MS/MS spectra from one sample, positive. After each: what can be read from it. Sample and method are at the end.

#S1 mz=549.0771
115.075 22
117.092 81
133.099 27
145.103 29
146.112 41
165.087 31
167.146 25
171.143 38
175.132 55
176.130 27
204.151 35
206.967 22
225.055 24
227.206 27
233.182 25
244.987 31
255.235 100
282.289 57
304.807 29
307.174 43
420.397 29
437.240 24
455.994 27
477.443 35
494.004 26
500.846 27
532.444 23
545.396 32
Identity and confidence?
Low-mass fragments fit 115.075 C6H11O2+. tR 527 s.

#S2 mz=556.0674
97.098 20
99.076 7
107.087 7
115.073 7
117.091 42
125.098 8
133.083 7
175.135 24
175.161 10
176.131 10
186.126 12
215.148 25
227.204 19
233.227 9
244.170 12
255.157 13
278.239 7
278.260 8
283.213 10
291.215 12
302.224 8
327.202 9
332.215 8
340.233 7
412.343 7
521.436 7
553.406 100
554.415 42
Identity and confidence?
Low-mass fragments fit 117.091 C6H13O2+. tR 528 s.

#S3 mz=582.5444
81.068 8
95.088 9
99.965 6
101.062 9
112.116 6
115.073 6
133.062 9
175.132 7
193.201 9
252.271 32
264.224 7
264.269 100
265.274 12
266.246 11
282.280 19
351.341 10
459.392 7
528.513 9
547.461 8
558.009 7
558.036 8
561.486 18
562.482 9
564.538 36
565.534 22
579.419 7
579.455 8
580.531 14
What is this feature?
Tentatively the lipid Cer 36:1;O3 (C36H71NO4, [M+H]+). tR 530 s.

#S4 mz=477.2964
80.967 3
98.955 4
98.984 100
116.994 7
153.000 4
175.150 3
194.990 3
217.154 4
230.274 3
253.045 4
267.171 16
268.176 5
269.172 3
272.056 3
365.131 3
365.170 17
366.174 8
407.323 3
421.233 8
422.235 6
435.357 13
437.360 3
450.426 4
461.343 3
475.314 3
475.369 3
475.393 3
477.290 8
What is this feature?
Formula candidates: C22H47NaO7P+ 0.38. tR 532 s.

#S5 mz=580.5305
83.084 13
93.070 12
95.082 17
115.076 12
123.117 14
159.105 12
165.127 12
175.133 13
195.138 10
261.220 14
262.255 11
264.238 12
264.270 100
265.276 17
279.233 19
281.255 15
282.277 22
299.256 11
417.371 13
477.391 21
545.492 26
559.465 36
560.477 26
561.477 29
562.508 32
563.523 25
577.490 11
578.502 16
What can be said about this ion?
Ion formula C36H70NO4+; adduct and structure open. A better scan would help confirm this. tR 532 s.

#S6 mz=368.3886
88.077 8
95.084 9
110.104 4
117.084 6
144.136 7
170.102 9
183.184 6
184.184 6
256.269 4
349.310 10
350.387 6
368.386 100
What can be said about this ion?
Ion formula probably C24H50NO+. A better scan would help confirm this. tR 533 s.

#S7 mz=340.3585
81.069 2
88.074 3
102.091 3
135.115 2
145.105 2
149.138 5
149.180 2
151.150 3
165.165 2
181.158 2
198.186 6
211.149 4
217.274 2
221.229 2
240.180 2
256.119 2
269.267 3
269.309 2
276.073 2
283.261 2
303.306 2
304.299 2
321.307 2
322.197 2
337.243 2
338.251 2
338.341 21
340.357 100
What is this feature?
Ion formula C22H46NO+; adduct and structure open. A better scan would help confirm this. tR 534 s.

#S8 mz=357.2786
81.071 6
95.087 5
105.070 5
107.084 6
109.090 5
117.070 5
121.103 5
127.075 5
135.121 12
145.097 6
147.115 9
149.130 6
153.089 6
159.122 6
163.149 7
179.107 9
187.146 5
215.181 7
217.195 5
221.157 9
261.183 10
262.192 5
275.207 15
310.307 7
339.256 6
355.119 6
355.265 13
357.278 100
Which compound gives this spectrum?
Ion formula C24H37O2+; adduct and structure open. A better scan would help confirm this. tR 535 s.

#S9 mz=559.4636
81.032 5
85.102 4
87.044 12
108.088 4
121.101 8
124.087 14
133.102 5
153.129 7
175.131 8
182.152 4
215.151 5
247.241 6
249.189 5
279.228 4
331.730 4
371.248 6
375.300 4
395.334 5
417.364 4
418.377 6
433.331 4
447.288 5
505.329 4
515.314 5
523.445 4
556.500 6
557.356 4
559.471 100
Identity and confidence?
Low-mass fragments fit 124.087 C6H10N3+, 121.101 C9H13+, 87.044 C4H7O2+. tR 535 s.

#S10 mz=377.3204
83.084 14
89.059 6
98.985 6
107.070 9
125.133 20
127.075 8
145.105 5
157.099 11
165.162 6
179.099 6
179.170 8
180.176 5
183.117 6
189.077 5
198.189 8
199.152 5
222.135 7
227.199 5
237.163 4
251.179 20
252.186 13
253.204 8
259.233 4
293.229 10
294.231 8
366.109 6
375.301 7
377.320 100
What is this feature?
Ion formula probably C28H41+. tR 538 s.

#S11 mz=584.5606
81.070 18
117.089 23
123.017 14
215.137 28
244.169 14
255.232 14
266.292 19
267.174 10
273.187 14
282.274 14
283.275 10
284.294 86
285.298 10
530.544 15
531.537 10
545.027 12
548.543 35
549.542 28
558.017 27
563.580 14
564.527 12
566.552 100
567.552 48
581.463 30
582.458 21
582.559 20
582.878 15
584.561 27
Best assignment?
C36H74NO4+; most likely C36H73NO4 as [M+H]+. No structure assigned. tR 539 s.

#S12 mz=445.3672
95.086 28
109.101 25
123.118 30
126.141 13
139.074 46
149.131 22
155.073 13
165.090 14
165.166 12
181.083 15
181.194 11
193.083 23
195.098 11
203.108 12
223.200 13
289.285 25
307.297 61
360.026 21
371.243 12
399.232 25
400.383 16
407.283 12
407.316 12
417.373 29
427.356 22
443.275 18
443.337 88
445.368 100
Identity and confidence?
Ion formula probably C29H49O3+. A better scan would help confirm this. tR 541 s.

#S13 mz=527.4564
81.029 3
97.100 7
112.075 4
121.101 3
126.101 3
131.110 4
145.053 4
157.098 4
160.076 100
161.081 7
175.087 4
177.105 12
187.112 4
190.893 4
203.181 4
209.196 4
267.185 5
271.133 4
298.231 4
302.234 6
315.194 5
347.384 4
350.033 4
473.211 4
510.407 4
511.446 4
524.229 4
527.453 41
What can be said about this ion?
Tentatively N-lignoceroyl-5-hydroxytryptamide, CCCCCCCCCCCCCCCCCCCCCCCC(=O)NCCc1c[nH]c2ccc(O)cc12 or a related isomer (C34H58N2O2, [M+H]+). Class: Indoles and derivatives. (p = 0.61). tR 544 s.
Peak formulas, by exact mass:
  527.453: C34H59N2O2+ (precursor)
  267.185: C18H23N2+
  175.087: C10H11N2O+
  160.076: C10H10NO+
  112.075: C6H10NO+
Chance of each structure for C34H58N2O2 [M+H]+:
  N-lignoceroyl-5-hydroxytryptamide, CCCCCCCCCCCCCCCCCCCCCCCC(=O)NCCc1c[nH]c2ccc(O)cc12 0.46
  other 0.54

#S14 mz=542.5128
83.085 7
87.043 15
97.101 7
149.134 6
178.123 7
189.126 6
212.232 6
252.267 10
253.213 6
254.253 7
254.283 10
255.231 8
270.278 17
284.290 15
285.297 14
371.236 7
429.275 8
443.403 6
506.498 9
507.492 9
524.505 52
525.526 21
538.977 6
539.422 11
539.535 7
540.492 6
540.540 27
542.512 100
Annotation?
Ion formula C33H68NO4+; adduct and structure open. A better scan would help confirm this. tR 545 s.

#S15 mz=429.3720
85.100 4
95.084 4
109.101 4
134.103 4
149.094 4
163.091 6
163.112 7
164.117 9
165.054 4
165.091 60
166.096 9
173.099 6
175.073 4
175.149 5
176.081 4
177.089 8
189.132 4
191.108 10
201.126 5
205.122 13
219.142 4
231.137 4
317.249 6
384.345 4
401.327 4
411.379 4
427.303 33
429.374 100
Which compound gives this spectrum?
Ion formula probably C29H49O2+. (p = 0.54). tR 547 s.
Peak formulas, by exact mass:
  429.374: C29H49O2+ (precursor)
  231.137: C15H19O2+
  205.122: C13H17O2+
  201.126: C14H17O+
  165.091: C10H13O2+
  163.112: C11H15O+
  109.101: C8H13+

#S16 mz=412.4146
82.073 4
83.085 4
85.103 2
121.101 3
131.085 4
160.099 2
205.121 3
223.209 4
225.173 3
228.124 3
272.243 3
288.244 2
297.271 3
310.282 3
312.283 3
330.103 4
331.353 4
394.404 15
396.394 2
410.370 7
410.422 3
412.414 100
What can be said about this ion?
Ion formula probably C26H54NO2+. tR 550 s.

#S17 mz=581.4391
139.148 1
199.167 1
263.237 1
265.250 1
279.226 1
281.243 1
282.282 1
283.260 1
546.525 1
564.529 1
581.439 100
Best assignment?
Ion formula probably C32H62NaO7+. This ion alone may not settle the call. tR 551 s.

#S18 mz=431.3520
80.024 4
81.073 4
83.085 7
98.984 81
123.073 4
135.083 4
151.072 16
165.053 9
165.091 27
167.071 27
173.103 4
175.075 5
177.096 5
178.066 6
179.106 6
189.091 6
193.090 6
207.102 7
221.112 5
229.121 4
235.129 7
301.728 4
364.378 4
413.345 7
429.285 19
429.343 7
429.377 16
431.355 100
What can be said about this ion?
Low-mass fragments fit 173.103 C6H13N4O2+, 83.085 C6H11+, 80.024 C3H2N3+. tR 552 s.

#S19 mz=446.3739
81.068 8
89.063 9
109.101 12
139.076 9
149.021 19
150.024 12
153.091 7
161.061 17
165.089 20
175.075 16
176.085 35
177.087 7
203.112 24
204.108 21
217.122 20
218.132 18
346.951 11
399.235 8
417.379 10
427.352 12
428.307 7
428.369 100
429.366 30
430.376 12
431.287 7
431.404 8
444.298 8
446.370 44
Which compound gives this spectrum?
Low-mass fragments fit 153.091 C9H13O2+, 109.101 C8H13+. tR 553 s.

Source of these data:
Sample origin: Homo sapiens
Mass spectrometer: maXis impact HD
Extract: 90% ethanol-water
Material: stool (fecal swab)
Method: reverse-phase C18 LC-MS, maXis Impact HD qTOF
Data set: American Gut Phase 1 - Metabolomics
